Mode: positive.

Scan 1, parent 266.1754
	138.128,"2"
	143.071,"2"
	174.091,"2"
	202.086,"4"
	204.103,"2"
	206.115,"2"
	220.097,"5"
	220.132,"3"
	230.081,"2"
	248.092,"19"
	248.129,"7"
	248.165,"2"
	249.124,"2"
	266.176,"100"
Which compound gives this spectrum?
Ion formula C15H24NO3+; adduct and structure open. RT = 1.7 min

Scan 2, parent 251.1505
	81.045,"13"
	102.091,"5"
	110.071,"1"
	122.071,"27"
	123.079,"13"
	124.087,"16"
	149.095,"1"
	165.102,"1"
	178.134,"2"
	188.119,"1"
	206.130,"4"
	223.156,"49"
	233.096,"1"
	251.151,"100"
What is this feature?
Ion C12H19N4O2+, likely [M+H]+ of C12H18N4O2; structure open. RT = 1.7 min.
Annotated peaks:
- 251.151 = precursor
- 223.156 = C11H19N4O+ (loss of CO)
- 206.130 = C11H16N3O+ (loss of CH3NO)
- 124.087 = C6H10N3+
- 123.079 = C6H9N3+•
- 122.071 = C6H8N3+
- 102.091 = C5H12NO+
- 81.045 = C4H5N2+
Structure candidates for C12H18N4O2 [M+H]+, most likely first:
- CC(=CCCO)N(C=O)Cc1cnc(C)nc1N, p=19%
- CCC(=O)C(C)N(C=O)Cc1cnc(C)nc1N (in silico), p=9%
- other, p=72%

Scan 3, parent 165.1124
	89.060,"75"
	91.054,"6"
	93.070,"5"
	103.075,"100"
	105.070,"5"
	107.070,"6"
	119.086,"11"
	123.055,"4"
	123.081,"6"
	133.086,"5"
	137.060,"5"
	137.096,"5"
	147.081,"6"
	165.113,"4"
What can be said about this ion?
[M+H]+ of C7H16O4; a weak lead is Triethylene glycol monomethyl ether, COCCOCCOCCO or something close to it. RT = 1.8 min.
Annotated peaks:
- 165.113 = precursor
- 133.086 = C6H13O3+ (loss of CH4O)
- 107.070 = C4H11O3+ (loss of C3H6O)
- 103.075 = C5H11O2+ (loss of C2H6O2)
- 93.070 = C7H9+ (loss of H8O4)
- 89.060 = C4H9O2+ (loss of C3H8O2)
Structure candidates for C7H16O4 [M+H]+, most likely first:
- Triethylene glycol monomethyl ether, COCCOCCOCCO, p=10%
- other, p=90%

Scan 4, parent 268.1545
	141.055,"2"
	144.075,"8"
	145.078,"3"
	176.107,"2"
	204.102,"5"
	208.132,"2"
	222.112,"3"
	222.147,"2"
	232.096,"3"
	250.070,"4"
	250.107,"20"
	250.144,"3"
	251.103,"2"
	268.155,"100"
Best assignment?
Ion formula C14H22NO4+; adduct and structure open. This scan alone may not settle the call. RT = 1.8 min

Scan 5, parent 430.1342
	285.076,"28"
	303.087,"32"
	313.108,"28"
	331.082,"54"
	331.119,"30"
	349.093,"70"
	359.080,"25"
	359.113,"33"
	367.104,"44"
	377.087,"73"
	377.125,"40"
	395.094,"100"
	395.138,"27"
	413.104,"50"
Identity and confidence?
Ion C18H24NO11+, likely [M+NH4]+ of C18H20O11; structure open. RT = 1.9 min.
Annotated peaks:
- 377.087 = C18H17O9+ (loss of 2 H2O + NH3)
- 367.104 = C17H19O9+ (loss of CH5NO2)
- 349.093 = C17H17O8+ (loss of CH7NO3)
- 331.082 = C17H15O7+ (loss of CH9NO4)
- 303.087 = C16H15O6+
- 285.076 = C16H13O5+

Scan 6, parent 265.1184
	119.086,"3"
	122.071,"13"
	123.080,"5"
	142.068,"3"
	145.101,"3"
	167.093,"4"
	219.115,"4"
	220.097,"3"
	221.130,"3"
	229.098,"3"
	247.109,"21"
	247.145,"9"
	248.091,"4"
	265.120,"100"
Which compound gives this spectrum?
Ion formula C13H17N2O4+; adduct and structure open. This scan alone may not settle the call. RT = 1.9 min

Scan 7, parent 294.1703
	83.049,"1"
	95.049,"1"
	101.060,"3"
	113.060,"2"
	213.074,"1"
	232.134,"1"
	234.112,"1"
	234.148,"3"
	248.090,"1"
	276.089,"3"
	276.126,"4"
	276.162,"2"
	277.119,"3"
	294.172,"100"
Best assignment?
Ion formula probably C16H24NO4+. RT = 2.0 min

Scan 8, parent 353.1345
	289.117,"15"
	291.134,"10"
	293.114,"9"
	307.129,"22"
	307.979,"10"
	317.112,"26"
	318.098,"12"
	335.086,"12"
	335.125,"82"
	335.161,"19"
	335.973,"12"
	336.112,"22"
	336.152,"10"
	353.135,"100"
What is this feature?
Ion formula probably C16H21N2O7+. RT = 2.0 min.
Annotated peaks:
- 353.135 = precursor
- 335.125 = C16H19N2O6+ (loss of H2O)
- 318.098 = C16H16NO6+ (loss of H2O + NH3)
- 307.129 = C15H19N2O5+ (loss of CH2O2)
- 293.114 = C14H17N2O5+ (loss of C2H4O2)
- 291.134 = C15H19N2O4+ (loss of CH2O3)

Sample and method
Source given for the study: environmental samples
Acquired on: Q Exactive
Study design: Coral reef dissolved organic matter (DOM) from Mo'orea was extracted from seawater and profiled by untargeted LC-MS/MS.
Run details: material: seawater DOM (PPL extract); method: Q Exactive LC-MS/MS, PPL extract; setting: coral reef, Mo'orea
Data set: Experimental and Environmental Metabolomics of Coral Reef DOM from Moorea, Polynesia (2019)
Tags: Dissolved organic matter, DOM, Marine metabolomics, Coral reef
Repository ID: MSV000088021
